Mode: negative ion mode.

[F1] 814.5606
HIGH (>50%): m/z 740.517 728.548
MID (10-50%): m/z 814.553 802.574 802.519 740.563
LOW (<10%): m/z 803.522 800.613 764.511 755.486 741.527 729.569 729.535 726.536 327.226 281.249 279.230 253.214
Best ion formula, uncertain: C44H81NO10P-. Class: Glycerophospholipids. Estimated probability 0.83. Retention 2.4 min.
Peaks:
279.230 = C18H31O2-
281.249 = C18H33O2-
726.536 = C44H72NO7-
740.517 = C41H75NO8P-
814.553 = C44H81NO10P- (precursor)

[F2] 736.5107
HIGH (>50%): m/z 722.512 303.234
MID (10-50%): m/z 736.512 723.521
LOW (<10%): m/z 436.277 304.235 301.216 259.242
Composition C38H75NO10P-; not identified further. A better scan would help confirm this. Retention 2.4 min.

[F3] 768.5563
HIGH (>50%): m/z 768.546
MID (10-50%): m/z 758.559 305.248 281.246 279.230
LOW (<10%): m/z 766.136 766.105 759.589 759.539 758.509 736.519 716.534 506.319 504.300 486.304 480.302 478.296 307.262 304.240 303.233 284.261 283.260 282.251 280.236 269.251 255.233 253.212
Ion C43H79NO8P-, likely [M-H]- of C43H80NO8P; structure open. Estimated probability 0.93. Retention 2.4 min.
Peaks:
255.233 = C16H31O2-
279.230 = C18H31O2-
281.246 = C18H33O2-
284.261 = C17H34NO2-
303.233 = C20H31O2-
305.248 = C20H33O2-
307.262 = C20H35O2-
478.296 = C23H45NO7P-
768.546 = C43H79NO8P- (precursor)

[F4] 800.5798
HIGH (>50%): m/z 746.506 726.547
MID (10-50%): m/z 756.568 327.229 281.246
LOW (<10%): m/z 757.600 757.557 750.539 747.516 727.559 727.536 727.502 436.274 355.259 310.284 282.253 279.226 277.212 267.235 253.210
Best ion formula, uncertain: C44H83NO9P-. Class: Glycerophospholipids. Estimated probability 0.81. Retention 2.4 min.
Peaks:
281.246 = C18H33O2-
327.229 = C15H36O5P-
355.259 = C17H40O5P-
750.539 = C43H77NO7P-

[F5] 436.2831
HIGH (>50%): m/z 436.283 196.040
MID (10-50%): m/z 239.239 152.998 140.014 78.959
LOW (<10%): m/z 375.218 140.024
Composition C21H43NO6P-; not identified further. Retention 2.4 min.

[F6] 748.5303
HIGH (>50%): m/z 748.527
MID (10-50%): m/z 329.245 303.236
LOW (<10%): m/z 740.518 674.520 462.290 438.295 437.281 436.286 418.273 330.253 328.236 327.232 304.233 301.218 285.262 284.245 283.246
A weak lead: PE O-36:3, C41H78NO7P, [M+Na-2H]-. This ion alone may not settle the call. Estimated probability 0.64. Retention 2.4 min.
Peaks:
301.218 = C20H29O2-
329.245 = C20H34NaO2-
436.286 = C21H43NO6P-
674.520 = C39H74NNaO4P-
748.527 = C41H76NNaO7P- (precursor)

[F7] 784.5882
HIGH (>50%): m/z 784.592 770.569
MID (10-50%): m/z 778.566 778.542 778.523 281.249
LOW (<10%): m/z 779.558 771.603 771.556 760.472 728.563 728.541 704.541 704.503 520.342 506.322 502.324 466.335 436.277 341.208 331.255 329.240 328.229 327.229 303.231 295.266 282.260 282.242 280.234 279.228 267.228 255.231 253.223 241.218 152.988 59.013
Probably PC 36:2, C44H84NO8P, as [M-H]-. Estimated probability 0.75. Retention 2.4 min.
Peaks:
241.218 = C15H29O2-
281.249 = C18H33O2-
295.266 = C19H35O2-
303.231 = C20H31O2-
327.229 = C15H36O5P-
506.322 = C25H49NO7P-
520.342 = C26H51NO7P-
704.503 = C41H71NO6P-
728.563 = C41H79NO7P-
770.569 = C43H81NO8P-
784.592 = C44H83NO8P- (precursor)

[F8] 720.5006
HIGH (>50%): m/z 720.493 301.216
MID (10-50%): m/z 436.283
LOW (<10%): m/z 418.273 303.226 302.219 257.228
A weak lead: PE O-36:6, C41H72NO7P, [M-H]-. Estimated probability 0.52. Retention 2.4 min.
Peaks:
257.228 = C19H29-
301.216 = C20H29O2-
436.283 = C21H43NO6P-
720.493 = C41H71NO7P- (precursor)

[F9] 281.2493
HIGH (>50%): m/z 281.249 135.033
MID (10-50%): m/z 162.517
Composition C18H33O2-; not identified further. A better scan would help confirm this. Some main peaks are unassigned, so the spectrum may be mixed. Retention 2.4 min.

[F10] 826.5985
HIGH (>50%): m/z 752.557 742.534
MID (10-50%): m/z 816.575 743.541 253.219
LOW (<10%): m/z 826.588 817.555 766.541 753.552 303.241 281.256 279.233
Best ion formula, uncertain: C46H85NO9P-. A better scan would help confirm this. Estimated probability 0.81. Retention 2.4 min.
Peaks:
253.219 = C16H29O2-
742.534 = C41H77NO8P-
752.557 = C43H79NO7P-
826.588 = C46H85NO9P- (precursor)

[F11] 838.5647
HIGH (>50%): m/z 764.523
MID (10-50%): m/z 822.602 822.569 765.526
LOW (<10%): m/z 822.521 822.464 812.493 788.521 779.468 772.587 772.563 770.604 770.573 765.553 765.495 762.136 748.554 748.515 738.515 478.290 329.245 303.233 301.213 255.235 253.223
Best ion formula, uncertain: C46H81NO10P-. A better scan would help confirm this. Estimated probability 0.79. Retention 2.4 min.
Peaks:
303.233 = C20H31O2-
764.523 = C43H75NO8P-
788.521 = C45H75NO8P-

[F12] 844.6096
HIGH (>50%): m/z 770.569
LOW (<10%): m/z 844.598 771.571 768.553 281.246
Probably PC 36:2, C44H84NO8P, as [M+CH3COO]-. Estimated probability 0.88. Retention 2.4 min.
Peaks:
281.246 = C18H33O2-
770.569 = C43H81NO8P-
844.598 = C46H87NO10P- (precursor)

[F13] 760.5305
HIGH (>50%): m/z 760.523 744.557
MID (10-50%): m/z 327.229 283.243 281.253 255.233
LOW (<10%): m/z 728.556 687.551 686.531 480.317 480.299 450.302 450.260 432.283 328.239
Best ion formula, uncertain: C44H75NO7P-. Retention 2.4 min.

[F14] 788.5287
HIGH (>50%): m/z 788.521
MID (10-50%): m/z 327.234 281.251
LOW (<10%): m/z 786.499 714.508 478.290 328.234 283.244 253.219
Ion C45H75NO8P-, likely [M-H]- of C45H76NO8P; structure open. Class: Glycerophospholipids. Estimated probability 0.77. Retention 2.4 min.
Peaks:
253.219 = C16H29O2-
283.244 = C21H31-
327.234 = C22H31O2-
478.290 = C23H45NO7P-
788.521 = C45H75NO8P- (precursor)

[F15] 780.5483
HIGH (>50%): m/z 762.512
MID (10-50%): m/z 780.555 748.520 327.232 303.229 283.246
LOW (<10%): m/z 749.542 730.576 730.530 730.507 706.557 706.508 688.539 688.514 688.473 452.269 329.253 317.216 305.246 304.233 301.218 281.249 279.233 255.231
Best ion formula, uncertain: C44H79NO8P-. This ion alone may not settle the call. Some main peaks are unassigned, so the spectrum may be mixed. Retention 2.4 min.

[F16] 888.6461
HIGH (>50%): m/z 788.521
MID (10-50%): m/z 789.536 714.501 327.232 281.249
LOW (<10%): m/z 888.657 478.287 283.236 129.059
A weak lead: PC 44:6, C52H92NO8P, [M-H]-. Estimated probability 0.51. The spectrum may be mixed. Retention 2.4 min.
Peaks:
281.249 = C18H33O2-
788.521 = C45H75NO8P-
888.657 = C52H91NO8P- (precursor)

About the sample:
Source: Homo sapiens
Instrument: ABI Sciex 6600 TripleTOF
Strain: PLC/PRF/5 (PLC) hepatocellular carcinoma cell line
Material: Cultured cells
Genotype: wild type
This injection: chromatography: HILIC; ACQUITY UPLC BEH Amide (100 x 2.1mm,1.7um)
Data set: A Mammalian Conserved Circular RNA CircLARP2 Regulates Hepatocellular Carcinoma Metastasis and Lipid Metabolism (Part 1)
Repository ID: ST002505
